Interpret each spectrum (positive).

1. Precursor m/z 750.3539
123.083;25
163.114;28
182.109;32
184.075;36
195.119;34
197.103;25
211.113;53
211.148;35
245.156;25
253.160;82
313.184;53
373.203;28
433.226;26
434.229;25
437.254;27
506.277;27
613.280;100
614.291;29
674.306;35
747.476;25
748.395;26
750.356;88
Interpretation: By mass alone: 123.083 C8H11O+. Ranked ion formulas (unconfirmed): C41H52NO12+ (score 0.10, explains 92%). It comes off at 297 s.

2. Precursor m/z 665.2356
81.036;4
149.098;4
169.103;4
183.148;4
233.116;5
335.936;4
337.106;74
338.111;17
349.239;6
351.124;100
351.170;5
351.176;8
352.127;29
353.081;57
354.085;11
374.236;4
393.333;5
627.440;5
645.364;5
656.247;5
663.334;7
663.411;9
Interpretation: Ranked ion formulas (unconfirmed): C28H41O18+ (score 0.31, explains 74%). It comes off at 345 s.

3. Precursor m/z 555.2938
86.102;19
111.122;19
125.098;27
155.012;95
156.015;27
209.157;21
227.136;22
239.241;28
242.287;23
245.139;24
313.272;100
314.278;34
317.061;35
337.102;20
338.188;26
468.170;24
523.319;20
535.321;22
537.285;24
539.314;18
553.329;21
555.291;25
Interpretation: Losses from the precursor: H2O to 537.285. It comes off at 347 s.

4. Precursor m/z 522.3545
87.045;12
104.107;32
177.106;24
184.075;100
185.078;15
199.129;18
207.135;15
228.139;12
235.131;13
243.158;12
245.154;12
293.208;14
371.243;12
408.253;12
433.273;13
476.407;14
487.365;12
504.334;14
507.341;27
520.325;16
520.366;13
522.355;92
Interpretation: Ion formula probably C26H53NO7P+. This scan alone may not settle the call. Estimated probability 0.79. It comes off at 372 s.
Peak formulas, by exact mass: 87.045 C4H7O2+ | 104.107 C5H14NO+ | 184.075 C5H15NO4P+ | 245.154 C16H21O2+ | 408.253 C19H39NO6P+ (C7H14O lost) | 433.273 C22H42O6P+ (C4H11NO lost) | 522.355 precursor

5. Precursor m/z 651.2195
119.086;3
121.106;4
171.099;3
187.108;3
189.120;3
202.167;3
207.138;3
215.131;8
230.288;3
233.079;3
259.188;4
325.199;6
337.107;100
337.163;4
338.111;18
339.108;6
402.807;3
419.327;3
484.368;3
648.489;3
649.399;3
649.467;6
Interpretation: Ion formula probably C36H36NaO10+. This scan alone may not settle the call. Estimated probability 0.74. It comes off at 452 s.
Peak formulas, by exact mass: 215.131 C11H19O4+

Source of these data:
Sample origin: Homo sapiens
Mass spectrometer: maXis
Study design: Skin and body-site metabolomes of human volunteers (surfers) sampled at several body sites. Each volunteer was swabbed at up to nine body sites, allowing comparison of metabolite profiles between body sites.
Preparation in this study: Swab samples, reversed-phase C18 column, positive ion mode LC-MS on a maXis qTOF instrument.
Sample: material: swab, eye; method: C18 column, positive mode, maXis
Dataset: Surferbiome Morocco
MassIVE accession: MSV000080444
